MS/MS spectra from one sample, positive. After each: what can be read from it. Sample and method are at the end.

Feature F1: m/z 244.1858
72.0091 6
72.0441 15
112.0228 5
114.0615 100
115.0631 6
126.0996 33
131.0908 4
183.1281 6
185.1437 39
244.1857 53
Unassigned. Retention time: 0.3 min.

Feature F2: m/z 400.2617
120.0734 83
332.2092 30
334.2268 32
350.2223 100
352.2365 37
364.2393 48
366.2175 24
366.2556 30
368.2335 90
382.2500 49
Mass differences fit H2O to 382.2500, CH4O to 368.2335, 2 H2O to 364.2393. Retention time: 0.4 min.

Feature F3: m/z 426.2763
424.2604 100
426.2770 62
Candidate ion formulas, none certain: C25H36N3O3+ (score 0.18, explains 65%). Retention time: 0.5 min.

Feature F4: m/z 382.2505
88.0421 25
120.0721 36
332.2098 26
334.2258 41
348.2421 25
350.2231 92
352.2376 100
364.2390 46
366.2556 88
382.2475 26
Mass differences fit H2O to 364.2390, CH2O to 352.2376, CH4O to 350.2231. Retention time: 0.5 min.

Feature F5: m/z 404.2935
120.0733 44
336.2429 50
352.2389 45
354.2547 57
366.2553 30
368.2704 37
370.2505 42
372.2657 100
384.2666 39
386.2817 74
Mass differences fit H2O to 386.2817, CH4O to 372.2657, 2 H2O to 368.2704. Candidate ion formulas, none certain: C23H38N3O3+ (score 0.65, explains 84%); C21H43NO4P+ (score 0.29, explains 85%). The first would be C23H37N3O3 as [M+H]+. Retention time: 0.7 min.

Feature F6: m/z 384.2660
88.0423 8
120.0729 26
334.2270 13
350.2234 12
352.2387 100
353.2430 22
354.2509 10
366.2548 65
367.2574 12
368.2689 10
Mass differences fit H2O to 366.2548, CH4O to 352.2387. Candidate ion formulas, none certain: C23H34N3O2+ (score 0.78, explains 77%). The first would be C23H33N3O2 as [M+H]+. Retention time: 0.8 min.

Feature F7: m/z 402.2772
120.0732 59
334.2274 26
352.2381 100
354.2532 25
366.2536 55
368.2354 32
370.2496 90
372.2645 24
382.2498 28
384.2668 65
Mass differences fit H2O to 384.2668, CH2O to 372.2645, CH4O to 370.2496, 2 H2O to 366.2536. Retention time: 0.8 min.

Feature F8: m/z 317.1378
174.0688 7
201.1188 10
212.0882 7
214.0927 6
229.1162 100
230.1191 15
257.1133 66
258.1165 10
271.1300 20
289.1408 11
Mass differences fit CO to 289.1408, CH2O2 to 271.1300, C2H4O2 to 257.1133. Retention time: 1.0 min.

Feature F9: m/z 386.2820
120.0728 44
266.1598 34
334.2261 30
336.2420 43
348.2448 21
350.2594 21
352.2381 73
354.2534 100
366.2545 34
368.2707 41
Mass differences fit H2O to 368.2707, CH4O to 354.2534, 2 H2O to 350.2594. Retention time: 1.1 min.

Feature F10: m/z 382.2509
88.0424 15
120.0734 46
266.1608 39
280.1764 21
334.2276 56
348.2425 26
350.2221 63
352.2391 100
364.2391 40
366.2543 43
Mass differences fit H2O to 364.2391, CH2O to 352.2391, CH4O to 350.2221. Retention time: 1.1 min.

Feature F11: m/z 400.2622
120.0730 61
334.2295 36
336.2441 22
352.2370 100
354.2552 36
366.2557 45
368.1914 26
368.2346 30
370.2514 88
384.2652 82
Mass differences fit CH2O to 370.2514, CH4O to 368.2346, CH2O2 to 354.2552, CH2O2 + H2O to 336.2441. Candidate ion formulas, none certain: C21H39NO4P+ (score 0.74, explains 74%). The first would be C21H38NO4P as [M+H]+. Retention time: 1.3 min.

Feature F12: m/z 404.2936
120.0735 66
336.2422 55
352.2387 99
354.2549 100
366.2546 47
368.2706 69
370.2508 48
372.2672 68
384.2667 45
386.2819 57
Mass differences fit H2O to 386.2819, CH4O to 372.2672, 2 H2O to 368.2706. Candidate ion formulas, none certain: C23H38N3O3+ (score 0.63, explains 80%). The first would be C23H37N3O3 as [M+H]+. Retention time: 1.3 min.

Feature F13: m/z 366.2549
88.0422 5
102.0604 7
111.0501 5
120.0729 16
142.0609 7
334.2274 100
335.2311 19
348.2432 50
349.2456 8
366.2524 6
Mass differences fit H2O to 348.2432, CH4O to 334.2274. Retention time: 1.3 min.

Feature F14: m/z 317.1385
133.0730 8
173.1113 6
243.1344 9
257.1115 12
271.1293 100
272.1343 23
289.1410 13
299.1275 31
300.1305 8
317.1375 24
Mass differences fit H2O to 299.1275, CO to 289.1410, CH2O2 to 271.1293. Retention time: 1.6 min.

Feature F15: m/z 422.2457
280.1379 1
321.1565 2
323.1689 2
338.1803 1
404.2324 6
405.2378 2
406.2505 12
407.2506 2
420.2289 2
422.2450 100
Mass differences fit H2O to 404.2324. Candidate ion formulas, none certain: C25H32N3O3+ (score 0.77, explains 84%). The first would be C25H31N3O3 as [M+H]+. Retention time: 1.6 min.

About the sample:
Source: Cyanobacteria
Acquired on: maXis
Preparation in this study: Extracts and SPE fractions; UltiMate 3000 UPLC, Kinetex 1.7 um C18 column (50x2.1 mm), maXis Impact HD Q-TOF with ESI, Bruker.
Method: C18 reversed phase, ESI, maXis Q-TOF
Data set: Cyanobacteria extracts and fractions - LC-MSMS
Tags: Cyanobacteria
